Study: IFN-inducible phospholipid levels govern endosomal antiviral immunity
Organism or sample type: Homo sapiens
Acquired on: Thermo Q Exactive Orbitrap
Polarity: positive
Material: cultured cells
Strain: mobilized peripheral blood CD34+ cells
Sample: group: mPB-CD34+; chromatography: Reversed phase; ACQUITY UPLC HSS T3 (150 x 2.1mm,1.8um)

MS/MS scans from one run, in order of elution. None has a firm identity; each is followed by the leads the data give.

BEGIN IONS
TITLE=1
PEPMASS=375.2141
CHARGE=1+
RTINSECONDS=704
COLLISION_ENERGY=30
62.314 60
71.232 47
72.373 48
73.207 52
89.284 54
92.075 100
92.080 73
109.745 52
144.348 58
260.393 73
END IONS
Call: The ion is C17H36KO6+. This ion alone may not settle the call. Some main peaks are unassigned, so the spectrum may be mixed.

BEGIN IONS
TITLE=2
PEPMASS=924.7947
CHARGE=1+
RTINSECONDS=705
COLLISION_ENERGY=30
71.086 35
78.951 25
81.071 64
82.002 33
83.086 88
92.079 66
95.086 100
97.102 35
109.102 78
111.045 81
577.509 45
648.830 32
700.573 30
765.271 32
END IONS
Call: Best ion formula, uncertain: C59H104NO6+. What was isolated is the M+2 isotope of that ion. Estimated probability 0.69.

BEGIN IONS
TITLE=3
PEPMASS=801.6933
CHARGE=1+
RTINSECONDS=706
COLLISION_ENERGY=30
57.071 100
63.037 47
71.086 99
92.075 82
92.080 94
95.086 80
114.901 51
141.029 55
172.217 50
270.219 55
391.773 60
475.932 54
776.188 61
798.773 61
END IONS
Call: The ion is C49H94NaO6+. This ion alone may not settle the call. Some main peaks are unassigned, so the spectrum may be mixed.

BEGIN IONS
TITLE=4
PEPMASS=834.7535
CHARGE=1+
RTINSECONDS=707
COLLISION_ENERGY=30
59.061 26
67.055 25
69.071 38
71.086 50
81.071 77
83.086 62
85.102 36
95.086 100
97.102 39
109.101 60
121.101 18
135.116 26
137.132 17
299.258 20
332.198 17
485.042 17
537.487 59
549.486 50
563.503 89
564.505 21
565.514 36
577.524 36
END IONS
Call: Likely formula C52H96O6 ([M+NH4]+, ion C52H100NO6+). Class: Glycerolipids. A better scan would help confirm this. Estimated probability 0.93.
Peaks:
67.055: C5H7+
69.071: C5H9+
71.086: C5H11+
81.071: C6H9+
83.086: C6H11+
85.102: C6H13+
95.086: C7H11+
97.102: C7H13+
109.101: C8H13+
121.101: C9H13+
577.524: C37H69O4+

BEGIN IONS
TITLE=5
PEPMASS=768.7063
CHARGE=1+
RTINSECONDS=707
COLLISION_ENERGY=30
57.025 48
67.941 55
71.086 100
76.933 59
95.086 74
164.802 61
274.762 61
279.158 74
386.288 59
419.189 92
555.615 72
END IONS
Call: Best ion formula, uncertain: C47H94NO6+.

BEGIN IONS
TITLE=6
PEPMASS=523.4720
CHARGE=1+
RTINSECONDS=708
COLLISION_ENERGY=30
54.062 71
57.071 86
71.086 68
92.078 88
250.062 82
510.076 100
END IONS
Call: Best ion formula, uncertain: C33H63O4+. A better scan would help confirm this. Some main peaks are unassigned, so the spectrum may be mixed.

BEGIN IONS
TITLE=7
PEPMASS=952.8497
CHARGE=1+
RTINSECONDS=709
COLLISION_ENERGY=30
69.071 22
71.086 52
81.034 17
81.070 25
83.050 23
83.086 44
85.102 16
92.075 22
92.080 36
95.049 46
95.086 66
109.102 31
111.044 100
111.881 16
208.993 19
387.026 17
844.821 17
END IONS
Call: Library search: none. No confident formula. Low-mass fragments fit 111.044 C6H7O2+, 109.102 C8H13+, 95.086 C7H11+, 95.049 C6H7O+, 85.102 C6H13+, 83.086 C6H11+, 83.050 C5H7O+, 81.070 C6H9+, 81.034 C5H5O+, 71.086 C5H11+.

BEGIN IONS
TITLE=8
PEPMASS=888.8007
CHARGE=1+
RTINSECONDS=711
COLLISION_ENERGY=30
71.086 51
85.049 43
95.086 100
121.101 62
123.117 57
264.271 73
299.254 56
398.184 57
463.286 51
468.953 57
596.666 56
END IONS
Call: Best ion formula, uncertain: C56H106NO6+.

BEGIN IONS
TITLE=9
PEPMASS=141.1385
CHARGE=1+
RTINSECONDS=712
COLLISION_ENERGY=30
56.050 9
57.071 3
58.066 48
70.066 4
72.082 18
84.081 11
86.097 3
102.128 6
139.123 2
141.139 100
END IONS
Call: Likely formula C8H16N2 ([M+H]+, ion C8H17N2+). Estimated probability 0.72.
Peaks:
56.050: C3H6N+ (loss of C5H11N)
57.071: C4H9+ (loss of C4H8N2)
58.066: C3H8N+ (loss of C5H9N)
70.066: C4H8N+ (loss of C4H9N)
72.082: C4H10N+ (loss of C4H7N)
84.081: C5H10N+ (loss of C3H7N)
86.097: C5H12N+ (loss of C3H5N)
102.128: C6H16N+ (loss of C2HN)
141.139: C8H17N2+ precursor

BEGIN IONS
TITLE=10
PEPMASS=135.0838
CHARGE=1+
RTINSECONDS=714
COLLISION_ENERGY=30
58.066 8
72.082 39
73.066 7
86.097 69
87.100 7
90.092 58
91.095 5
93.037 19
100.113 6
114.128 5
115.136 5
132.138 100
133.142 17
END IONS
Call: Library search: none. No confident formula. Losses from the precursor: C3H6 to 93.037. Low-mass fragments fit 73.066 C4H9O+, 72.082 C4H10N+, 58.066 C3H8N+.

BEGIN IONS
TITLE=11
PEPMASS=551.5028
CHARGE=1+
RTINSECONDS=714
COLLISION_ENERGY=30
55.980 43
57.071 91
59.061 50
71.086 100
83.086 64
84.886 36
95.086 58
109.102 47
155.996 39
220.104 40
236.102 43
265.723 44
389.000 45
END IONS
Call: Best ion formula, uncertain: C35H67O4+. Class: Glycerolipids. Estimated probability 0.79.
Peaks:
57.071: C4H9+
71.086: C5H11+
83.086: C6H11+
95.086: C7H11+
109.102: C8H13+

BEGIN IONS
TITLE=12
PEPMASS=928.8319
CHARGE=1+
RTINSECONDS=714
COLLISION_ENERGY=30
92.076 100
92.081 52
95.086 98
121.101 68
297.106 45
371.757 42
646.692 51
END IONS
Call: Best ion formula, uncertain: C59H110NO6+. Some main peaks are unassigned, so the spectrum may be mixed.

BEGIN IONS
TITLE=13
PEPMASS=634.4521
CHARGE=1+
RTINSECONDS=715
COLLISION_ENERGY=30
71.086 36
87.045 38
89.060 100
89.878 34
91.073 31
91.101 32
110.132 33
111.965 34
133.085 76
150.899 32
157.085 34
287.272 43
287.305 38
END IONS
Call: Tentatively Nonoxynol-9, CCCCCCCCCc1ccc(OCCOCCOCCOCCOCCOCCOCCOCCOCCO)cc1 (C33H60O10, [M+NH4]+).

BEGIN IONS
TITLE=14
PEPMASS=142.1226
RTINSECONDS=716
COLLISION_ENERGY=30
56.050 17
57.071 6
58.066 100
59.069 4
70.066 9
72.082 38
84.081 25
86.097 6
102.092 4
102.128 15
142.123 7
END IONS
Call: Likely formula C8H15NO ([M+H]+, ion C8H16NO+). Estimated probability 0.80. The spectrum may be mixed.
Peaks:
56.050: C3H6N+ (loss of C5H10O)
57.071: C4H9+ (loss of C4H7NO)
58.066: C3H8N+ (loss of C5H8O)
70.066: C4H8N+ (loss of C4H8O)
72.082: C4H10N+ (loss of C4H6O)
84.081: C5H10N+ (loss of C3H6O)
86.097: C5H12N+ (loss of C3H4O)
102.092: C5H12NO+ (loss of C3H4)
142.123: C8H16NO+ precursor

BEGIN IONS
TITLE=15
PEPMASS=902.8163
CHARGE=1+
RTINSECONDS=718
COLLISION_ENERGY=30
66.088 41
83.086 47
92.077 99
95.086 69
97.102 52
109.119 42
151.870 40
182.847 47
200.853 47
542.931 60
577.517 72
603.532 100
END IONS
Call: The ion is C57H108NO6+. Some main peaks are unassigned, so the spectrum may be mixed.

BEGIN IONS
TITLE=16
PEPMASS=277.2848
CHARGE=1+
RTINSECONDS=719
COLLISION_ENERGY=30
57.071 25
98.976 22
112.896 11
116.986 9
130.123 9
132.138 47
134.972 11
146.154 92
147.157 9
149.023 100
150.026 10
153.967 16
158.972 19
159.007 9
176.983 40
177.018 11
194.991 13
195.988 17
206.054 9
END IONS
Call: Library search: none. No confident formula. Low-mass fragments fit 132.138 C7H18NO+, 57.071 C4H9+.

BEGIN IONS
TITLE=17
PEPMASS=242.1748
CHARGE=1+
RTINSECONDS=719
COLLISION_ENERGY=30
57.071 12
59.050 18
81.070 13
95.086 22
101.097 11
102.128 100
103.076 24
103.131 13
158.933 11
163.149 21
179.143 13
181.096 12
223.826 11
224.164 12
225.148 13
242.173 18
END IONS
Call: Best ion formula, uncertain: C13H24NO3+. Estimated probability 0.83.
Peaks:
57.071: C4H9+
59.050: C3H7O+
81.070: C6H9+
95.086: C7H11+
101.097: C6H13O+
102.128: C6H16N+
103.076: C5H11O2+
163.149: C12H19+ (loss of CH5NO3)
179.143: C12H19O+ (loss of CH5NO2)

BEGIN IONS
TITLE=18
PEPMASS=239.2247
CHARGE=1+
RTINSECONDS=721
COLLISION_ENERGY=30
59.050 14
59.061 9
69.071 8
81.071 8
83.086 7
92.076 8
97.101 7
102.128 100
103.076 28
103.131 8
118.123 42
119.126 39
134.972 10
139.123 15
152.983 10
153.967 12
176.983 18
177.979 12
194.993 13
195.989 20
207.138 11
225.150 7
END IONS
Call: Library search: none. No confident formula. Low-mass fragments fit 102.128 C6H16N+.

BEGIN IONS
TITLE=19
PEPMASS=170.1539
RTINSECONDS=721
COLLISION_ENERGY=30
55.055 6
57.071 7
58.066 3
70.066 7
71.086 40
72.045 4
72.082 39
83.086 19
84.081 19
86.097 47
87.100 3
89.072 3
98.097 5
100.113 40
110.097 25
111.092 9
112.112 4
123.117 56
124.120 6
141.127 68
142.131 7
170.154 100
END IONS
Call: Likely formula C10H19NO ([M+H]+, ion C10H20NO+). Estimated probability 0.84.
Peaks:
55.055: C4H7+
57.071: C4H9+
58.066: C3H8N+
70.066: C4H8N+
71.086: C5H11+ (loss of C5H9NO)
72.045: C3H6NO+ (loss of C7H14)
72.082: C4H10N+ (loss of C6H10O)
83.086: C6H11+ (loss of C4H9NO)
84.081: C5H10N+ (loss of C5H10O)
86.097: C5H12N+ (loss of C5H8O)
98.097: C6H12N+ (loss of C4H8O)
100.113: C6H14N+ (loss of C4H6O)
110.097: C7H12N+ (loss of C3H8O)
112.112: C7H14N+ (loss of C3H6O)
123.117: C9H15+ (loss of CH5NO)
141.127: C9H17O+ (loss of CH3N)
170.154: C10H20NO+ precursor

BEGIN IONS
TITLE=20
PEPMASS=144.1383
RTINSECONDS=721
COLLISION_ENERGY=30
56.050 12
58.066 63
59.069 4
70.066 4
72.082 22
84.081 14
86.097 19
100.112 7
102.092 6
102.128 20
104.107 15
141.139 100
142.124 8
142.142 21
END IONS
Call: Likely formula C8H17NO ([M+H]+, ion C8H18NO+). Estimated probability 0.83.
Peaks:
56.050: C3H6N+ (loss of C5H12O)
58.066: C3H8N+ (loss of C5H10O)
70.066: C4H8N+ (loss of C4H10O)
72.082: C4H10N+ (loss of C4H8O)
84.081: C5H10N+ (loss of C3H8O)
86.097: C5H12N+ (loss of C3H6O)
100.112: C6H14N+ (loss of C2H4O)
102.092: C5H12NO+ (loss of C3H6)
102.128: C6H16N+ (loss of C2H2O)
104.107: C5H14NO+ (loss of C3H4)

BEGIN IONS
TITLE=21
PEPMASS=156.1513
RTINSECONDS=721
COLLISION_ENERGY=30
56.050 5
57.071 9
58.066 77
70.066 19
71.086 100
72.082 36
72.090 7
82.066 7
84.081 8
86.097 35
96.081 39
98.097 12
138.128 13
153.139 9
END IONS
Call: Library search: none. No confident formula. Low-mass fragments fit 98.097 C6H12N+, 96.081 C6H10N+, 86.097 C5H12N+, 84.081 C5H10N+, 82.066 C5H8N+, 72.082 C4H10N+, 71.086 C5H11+, 70.066 C4H8N+. Commonly read as 86.097 (leucine or isoleucine immonium), 70.066 (proline immonium), though other structures fit. The spectrum may be mixed.

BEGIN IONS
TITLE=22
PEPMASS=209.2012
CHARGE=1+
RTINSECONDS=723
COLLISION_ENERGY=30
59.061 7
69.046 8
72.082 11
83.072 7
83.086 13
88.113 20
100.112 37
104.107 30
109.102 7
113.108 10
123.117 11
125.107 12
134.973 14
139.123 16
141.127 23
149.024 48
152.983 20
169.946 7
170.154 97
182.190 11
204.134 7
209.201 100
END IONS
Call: Best ion formula, uncertain: C13H25N2+. This spectrum alone may not be enough to confirm it.
